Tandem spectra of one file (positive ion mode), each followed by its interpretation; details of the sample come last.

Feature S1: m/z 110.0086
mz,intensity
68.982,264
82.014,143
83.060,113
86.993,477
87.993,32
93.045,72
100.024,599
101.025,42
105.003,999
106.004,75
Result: Reads as magnesium adduct ion (MgC3H4NO2+). Elutes at 13 s.

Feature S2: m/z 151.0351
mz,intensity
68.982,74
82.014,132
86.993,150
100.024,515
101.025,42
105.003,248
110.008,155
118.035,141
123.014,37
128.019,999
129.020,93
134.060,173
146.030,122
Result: Reads as magnesium adduct ion (MgC5H7N2O2+). Elutes at 14 s.

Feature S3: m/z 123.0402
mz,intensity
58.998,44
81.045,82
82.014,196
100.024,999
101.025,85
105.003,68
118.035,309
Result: Reads as magnesium adduct ion (MgC4H7N2O+). Elutes at 14 s.

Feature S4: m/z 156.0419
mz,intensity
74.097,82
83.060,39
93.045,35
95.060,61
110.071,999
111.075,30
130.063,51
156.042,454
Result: Reads as inorganic or metal-containing ion. A better scan would help confirm this. Elutes at 14 s.

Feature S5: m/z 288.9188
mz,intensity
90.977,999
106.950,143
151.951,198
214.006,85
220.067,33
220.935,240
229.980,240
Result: Reads as inorganic or metal-containing ion. Elutes at 15 s.

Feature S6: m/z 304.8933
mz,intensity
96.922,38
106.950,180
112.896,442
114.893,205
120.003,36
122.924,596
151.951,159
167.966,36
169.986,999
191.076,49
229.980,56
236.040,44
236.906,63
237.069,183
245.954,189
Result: Reads as inorganic or metal-containing ion. Elutes at 15 s.

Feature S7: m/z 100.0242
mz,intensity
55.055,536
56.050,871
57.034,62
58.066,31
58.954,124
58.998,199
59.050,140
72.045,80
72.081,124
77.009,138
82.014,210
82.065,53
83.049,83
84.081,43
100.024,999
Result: Reads as magnesium adduct ion (MgC2H6NO2+). Elutes at 15 s.

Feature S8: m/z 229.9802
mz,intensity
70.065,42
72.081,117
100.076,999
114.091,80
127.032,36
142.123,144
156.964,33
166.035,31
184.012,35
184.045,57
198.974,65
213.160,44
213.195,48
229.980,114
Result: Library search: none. Formula: undetermined. Elutes at 16 s.

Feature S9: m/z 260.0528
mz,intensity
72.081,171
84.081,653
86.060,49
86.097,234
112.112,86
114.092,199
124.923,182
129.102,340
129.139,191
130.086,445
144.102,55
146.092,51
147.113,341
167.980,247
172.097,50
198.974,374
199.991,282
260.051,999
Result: Ion formula probably C11H11NNaO5+. This ion alone may not settle the call. Elutes at 17 s.

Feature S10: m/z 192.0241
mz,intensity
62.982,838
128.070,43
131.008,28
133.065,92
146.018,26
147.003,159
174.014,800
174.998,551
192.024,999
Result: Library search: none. Formula: undetermined. Neutral losses: NH3 to 174.998, H2O to 174.014, CH3NO to 147.003, C5H7NO3 to 62.982. Elutes at 17 s.

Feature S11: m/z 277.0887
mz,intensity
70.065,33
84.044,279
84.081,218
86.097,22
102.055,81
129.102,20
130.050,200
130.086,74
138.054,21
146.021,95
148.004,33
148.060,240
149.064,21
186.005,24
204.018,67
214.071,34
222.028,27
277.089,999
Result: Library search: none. Formula: undetermined. Fragments with one fitting formula: 148.060 C5H10NO4+, 138.054 C7H8NO2+, 130.086 C6H12NO2+, 129.102 C6H13N2O+, 102.055 C4H8NO2+, 84.081 C5H10N+, 70.065 C4H8N+. Elutes at 18 s.

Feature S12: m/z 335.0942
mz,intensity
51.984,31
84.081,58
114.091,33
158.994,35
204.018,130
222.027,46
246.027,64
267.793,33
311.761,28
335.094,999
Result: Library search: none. Formula: undetermined. Fragments with one fitting formula: 114.091 C6H12NO+, 84.081 C5H10N+. Elutes at 19 s.

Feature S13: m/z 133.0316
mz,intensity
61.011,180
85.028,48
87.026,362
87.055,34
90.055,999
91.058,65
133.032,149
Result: Ion formula C5H9O2S+; adduct and structure open. Elutes at 19 s.

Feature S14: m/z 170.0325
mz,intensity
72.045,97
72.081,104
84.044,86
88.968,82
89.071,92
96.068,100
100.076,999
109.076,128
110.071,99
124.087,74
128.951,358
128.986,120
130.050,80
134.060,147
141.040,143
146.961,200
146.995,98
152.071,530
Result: Reads as inorganic or metal-containing ion. A better scan would help confirm this. Elutes at 20 s.

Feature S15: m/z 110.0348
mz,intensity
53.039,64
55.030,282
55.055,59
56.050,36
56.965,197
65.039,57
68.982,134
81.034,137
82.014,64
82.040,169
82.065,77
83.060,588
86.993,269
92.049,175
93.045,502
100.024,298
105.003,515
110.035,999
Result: Ion formula probably C4H4N3O+. The call may need more than this one scan. Elutes at 21 s.

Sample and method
Species: Rattus
MS platform: Q Exactive
Preparation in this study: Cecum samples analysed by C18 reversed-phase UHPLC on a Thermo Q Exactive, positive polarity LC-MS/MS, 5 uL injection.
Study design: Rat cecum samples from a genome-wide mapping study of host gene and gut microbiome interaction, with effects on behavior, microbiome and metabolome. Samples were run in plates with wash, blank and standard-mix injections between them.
Material: cecum
Method: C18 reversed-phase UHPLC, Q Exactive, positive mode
Title: SEED - Rat Cecum
